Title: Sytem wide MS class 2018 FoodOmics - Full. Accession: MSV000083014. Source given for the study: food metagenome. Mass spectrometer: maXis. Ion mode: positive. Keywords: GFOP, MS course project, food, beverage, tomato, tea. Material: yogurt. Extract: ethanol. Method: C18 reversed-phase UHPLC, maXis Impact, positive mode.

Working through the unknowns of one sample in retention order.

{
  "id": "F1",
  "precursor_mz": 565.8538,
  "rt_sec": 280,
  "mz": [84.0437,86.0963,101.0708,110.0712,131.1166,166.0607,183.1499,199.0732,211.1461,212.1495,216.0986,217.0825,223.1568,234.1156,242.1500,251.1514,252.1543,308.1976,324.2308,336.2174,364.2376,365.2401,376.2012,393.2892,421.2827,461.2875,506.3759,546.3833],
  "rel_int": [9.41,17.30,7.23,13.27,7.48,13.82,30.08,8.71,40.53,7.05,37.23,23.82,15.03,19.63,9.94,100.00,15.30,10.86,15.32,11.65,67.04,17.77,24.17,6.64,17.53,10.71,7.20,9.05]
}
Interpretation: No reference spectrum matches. Formula: undetermined. Small ions: 101.0708 C4H9N2O+, 86.0963 C5H12N+, 84.0437 C4H6NO+.

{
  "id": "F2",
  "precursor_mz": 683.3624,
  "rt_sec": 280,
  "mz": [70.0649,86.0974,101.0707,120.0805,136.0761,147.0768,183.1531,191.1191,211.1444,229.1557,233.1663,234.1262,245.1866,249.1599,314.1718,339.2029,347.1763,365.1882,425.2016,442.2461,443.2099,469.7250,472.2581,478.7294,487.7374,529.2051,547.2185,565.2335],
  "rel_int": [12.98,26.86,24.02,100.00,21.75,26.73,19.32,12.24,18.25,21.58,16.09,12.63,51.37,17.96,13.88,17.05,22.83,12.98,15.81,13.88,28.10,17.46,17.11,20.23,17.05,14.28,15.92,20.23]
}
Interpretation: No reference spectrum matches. Formula: undetermined. Small ions: 120.0805 C8H10N+, 101.0707 C4H9N2O+, 70.0649 C4H8N+.

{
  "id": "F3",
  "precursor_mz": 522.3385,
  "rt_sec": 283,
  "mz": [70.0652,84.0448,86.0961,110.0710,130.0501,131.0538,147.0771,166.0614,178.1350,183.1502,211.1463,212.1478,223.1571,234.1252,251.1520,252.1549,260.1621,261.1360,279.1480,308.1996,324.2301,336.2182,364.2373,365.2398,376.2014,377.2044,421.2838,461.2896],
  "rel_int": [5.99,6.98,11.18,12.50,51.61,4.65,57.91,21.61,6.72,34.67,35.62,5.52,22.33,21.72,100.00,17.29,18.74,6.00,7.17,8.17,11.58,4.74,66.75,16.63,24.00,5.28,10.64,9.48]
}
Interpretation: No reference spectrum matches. Formula: undetermined. Small ions: 130.0501 C5H8NO3+, 86.0961 C5H12N+, 84.0448 C4H6NO+, 70.0652 C4H8N+.

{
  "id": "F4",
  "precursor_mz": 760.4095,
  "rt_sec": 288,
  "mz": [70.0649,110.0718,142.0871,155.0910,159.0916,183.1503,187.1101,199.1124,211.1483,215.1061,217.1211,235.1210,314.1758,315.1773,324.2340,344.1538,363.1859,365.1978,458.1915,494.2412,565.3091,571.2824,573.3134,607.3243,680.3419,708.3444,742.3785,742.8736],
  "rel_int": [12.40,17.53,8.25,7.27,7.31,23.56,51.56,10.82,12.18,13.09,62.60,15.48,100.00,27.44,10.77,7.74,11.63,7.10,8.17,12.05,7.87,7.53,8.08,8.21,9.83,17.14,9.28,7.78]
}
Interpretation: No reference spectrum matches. Formula: undetermined. Small ions: 155.0910 C6H11N4O+, 70.0649 C4H8N+.

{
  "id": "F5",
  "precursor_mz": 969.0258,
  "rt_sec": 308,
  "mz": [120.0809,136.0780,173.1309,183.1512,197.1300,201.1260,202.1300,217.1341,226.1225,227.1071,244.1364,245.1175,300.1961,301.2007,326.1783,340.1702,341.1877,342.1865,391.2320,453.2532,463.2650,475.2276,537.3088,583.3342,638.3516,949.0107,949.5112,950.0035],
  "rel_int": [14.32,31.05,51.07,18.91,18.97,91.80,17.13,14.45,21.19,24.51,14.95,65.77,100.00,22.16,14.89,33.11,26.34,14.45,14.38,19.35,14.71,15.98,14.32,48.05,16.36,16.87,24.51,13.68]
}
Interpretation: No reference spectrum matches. Formula: undetermined. Losses from the precursor: HF to 949.0107. Small ions: 173.1309 C13H17+, 120.0809 C8H10N+.

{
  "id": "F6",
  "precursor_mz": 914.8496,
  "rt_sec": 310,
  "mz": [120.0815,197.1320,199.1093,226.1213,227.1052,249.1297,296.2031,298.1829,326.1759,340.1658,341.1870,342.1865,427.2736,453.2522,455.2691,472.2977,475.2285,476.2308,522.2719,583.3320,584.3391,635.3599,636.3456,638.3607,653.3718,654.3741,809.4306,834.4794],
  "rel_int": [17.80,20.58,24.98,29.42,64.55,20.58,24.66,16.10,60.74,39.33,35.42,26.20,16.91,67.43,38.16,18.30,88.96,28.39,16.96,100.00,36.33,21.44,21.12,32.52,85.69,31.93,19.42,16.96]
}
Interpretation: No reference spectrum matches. Formula: undetermined.

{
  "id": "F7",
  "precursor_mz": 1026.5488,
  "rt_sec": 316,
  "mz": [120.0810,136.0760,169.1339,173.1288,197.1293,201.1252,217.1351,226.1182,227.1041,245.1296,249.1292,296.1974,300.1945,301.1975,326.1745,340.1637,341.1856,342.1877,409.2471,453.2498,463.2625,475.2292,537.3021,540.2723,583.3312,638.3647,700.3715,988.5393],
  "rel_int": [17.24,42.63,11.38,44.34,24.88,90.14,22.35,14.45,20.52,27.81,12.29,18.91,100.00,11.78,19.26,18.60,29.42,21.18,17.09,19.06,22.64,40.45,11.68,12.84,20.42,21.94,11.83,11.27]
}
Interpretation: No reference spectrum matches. Formula: undetermined. Small ions: 136.0760 C8H10NO+, 120.0810 C8H10N+.

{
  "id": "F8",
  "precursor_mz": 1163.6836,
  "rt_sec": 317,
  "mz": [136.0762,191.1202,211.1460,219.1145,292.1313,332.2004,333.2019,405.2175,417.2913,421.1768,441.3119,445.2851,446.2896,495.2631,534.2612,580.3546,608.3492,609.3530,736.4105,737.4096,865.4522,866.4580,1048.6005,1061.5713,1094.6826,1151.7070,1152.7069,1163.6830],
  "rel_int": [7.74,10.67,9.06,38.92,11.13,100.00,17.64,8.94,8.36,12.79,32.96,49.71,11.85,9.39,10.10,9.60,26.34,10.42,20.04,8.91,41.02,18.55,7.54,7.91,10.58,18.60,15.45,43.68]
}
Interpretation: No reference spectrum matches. Formula: undetermined.

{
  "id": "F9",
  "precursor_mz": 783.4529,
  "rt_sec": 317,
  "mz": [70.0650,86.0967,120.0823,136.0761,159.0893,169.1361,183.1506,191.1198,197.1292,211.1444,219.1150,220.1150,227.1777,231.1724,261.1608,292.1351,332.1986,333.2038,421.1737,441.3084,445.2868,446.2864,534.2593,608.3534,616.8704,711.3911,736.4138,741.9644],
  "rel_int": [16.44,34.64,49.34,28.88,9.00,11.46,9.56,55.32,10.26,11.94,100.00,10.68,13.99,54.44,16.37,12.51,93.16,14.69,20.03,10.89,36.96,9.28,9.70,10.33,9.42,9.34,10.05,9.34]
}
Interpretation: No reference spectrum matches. Formula: undetermined. Small ions: 86.0967 C5H12N+, 70.0650 C4H8N+.

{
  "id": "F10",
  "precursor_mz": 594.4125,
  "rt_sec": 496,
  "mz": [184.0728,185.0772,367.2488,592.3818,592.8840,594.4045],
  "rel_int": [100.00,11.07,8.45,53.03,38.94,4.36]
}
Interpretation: C30H61NO8P+; most likely C30H60NO8P as [M+H]+. No structure assigned.
